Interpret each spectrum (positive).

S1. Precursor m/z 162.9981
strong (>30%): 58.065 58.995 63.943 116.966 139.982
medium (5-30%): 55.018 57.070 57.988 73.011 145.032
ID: Reads as inorganic or metal-containing ion. A better scan would help confirm this. Observed at 147 s.

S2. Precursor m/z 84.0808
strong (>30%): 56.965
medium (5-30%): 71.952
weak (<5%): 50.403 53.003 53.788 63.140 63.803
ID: Composition C5H10N+; not identified further. A better scan would help confirm this. Much of the strong signal is not assigned to this ion. Observed at 146 s.

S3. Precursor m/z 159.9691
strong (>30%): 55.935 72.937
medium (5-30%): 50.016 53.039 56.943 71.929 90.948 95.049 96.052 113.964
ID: Reads as iron adduct ion (FeC3H6NO3+). Observed at 146 s.

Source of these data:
Source: Homo sapiens
MS platform: Q Exactive
Material: plasma
Clinical group: first episode psychosis
Data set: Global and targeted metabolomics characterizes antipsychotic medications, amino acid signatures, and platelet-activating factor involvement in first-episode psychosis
